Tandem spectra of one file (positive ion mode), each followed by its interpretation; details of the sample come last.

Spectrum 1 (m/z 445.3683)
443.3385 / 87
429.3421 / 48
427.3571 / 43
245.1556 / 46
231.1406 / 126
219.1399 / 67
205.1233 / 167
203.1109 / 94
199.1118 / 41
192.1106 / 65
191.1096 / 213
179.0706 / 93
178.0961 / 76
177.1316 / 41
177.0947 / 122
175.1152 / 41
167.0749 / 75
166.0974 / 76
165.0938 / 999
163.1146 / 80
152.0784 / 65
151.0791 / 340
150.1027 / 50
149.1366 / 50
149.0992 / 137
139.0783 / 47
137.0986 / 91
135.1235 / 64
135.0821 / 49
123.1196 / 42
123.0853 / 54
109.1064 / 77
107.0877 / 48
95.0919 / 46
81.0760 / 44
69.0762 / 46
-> Ion formula C29H49O3+; adduct and structure open. This scan alone may not settle the call. tR 8.4 min.
Annotated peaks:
- 429.3421 = C28H45O3+ (CH4 lost)
- 245.1556 = C16H21O2+
- 231.1406 = C15H19O2+
- 219.1399 = C14H19O2+
- 205.1233 = C13H17O2+
- 191.1096 = C12H15O2+
- 179.0706 = C10H11O3+
- 165.0938 = C10H13O2+
- 163.1146 = C11H15O+
- 137.0986 = C9H13O+
- 135.0821 = C9H11O+
- 107.0877 = C8H11+

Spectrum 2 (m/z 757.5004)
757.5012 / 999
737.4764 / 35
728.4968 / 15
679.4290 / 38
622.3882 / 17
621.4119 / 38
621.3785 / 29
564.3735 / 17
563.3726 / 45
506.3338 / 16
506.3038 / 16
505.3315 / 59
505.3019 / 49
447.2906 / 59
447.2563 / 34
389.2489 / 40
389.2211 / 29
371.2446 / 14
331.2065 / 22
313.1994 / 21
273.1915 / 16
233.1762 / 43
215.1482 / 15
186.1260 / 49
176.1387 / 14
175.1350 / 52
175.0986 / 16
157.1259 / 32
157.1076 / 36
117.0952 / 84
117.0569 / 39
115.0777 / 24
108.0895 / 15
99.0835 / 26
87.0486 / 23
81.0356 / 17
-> No confident match or formula. tR 8.9 min.

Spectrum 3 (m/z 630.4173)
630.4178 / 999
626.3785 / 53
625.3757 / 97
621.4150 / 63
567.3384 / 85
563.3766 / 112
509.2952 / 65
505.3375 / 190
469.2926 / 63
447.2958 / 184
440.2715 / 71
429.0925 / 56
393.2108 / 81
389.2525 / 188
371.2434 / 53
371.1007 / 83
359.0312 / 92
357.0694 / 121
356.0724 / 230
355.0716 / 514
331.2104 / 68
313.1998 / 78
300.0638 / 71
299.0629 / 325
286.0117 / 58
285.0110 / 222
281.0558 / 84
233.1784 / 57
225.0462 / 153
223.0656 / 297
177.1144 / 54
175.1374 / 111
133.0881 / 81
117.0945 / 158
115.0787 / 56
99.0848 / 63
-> Reads as siloxane background ion. tR 8.9 min.

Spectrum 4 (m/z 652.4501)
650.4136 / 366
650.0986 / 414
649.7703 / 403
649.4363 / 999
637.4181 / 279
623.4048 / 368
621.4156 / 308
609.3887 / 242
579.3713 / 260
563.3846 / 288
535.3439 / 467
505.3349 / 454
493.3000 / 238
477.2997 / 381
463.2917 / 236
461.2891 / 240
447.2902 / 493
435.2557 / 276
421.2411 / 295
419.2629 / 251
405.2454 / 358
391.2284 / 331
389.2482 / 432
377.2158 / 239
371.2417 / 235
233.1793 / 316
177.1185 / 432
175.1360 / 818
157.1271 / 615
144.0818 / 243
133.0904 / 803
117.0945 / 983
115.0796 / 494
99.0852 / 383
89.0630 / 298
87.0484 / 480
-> Precursor loses CH5N to 621.4156. tR 9.2 min.

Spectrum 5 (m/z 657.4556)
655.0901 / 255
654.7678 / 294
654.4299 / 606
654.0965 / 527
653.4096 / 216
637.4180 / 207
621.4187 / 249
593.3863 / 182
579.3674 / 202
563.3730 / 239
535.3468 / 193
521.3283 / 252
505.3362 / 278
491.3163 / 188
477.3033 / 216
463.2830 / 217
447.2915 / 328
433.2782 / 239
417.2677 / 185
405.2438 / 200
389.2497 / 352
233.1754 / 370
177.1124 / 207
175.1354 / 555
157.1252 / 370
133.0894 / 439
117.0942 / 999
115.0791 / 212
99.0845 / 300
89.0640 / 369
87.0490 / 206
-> Best ion formula, uncertain: C34H66NaO10+. This spectrum alone may not be enough to confirm it. Some main peaks are unassigned, so the spectrum may be mixed. tR 9.4 min.

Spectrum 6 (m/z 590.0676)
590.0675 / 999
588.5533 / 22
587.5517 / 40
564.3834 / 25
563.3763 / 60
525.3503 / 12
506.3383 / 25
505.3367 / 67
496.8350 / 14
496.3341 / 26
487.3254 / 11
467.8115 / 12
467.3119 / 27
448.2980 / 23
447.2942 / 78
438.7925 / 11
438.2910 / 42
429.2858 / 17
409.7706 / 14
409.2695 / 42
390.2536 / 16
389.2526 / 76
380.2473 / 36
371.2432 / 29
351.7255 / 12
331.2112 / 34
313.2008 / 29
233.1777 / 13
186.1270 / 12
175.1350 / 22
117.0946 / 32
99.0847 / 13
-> Reads as inorganic or metal-containing ion. This scan alone may not settle the call. tR 10.0 min.

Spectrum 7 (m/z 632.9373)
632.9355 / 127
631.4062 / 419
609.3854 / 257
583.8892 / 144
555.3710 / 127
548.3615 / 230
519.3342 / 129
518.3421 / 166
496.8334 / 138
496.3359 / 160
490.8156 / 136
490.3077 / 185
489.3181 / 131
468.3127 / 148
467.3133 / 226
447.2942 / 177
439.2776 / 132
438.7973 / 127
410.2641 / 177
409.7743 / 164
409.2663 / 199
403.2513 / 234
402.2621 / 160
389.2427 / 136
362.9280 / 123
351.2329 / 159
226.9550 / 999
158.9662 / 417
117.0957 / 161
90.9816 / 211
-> Reads as inorganic or metal-containing ion. This scan alone may not settle the call. tR 11.9 min.

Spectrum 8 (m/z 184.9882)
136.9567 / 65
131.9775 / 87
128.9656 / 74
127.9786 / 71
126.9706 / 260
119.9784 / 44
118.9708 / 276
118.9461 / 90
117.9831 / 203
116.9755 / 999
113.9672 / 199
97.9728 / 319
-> Reads as inorganic or metal-containing ion. tR 12.4 min.

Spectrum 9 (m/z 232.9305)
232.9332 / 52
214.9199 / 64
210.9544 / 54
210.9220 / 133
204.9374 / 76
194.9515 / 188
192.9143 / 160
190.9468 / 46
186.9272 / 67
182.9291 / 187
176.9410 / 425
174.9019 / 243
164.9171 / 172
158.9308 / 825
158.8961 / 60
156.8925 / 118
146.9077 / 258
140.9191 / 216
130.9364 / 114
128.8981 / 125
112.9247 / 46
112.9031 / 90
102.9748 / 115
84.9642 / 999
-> Reads as inorganic or metal-containing ion. tR 12.5 min.

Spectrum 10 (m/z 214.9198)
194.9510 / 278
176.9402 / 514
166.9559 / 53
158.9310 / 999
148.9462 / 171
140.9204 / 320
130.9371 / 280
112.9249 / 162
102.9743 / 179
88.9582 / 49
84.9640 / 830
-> Reads as inorganic or metal-containing ion. tR 12.5 min.

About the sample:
Species: Mus musculus
Acquired on: impact
Study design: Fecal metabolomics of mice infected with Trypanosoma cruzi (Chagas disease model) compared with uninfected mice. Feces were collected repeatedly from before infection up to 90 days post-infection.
Treatment: uninfected control
Health: healthy
Latitude and longitude as deposited: 32.84 N, 117.26 W
Infection phase: post
Method: LC-MS C18 positive ESI, maXis Impact
Time: day 90 post-infection
Extract: 50% methanol
Material: feces
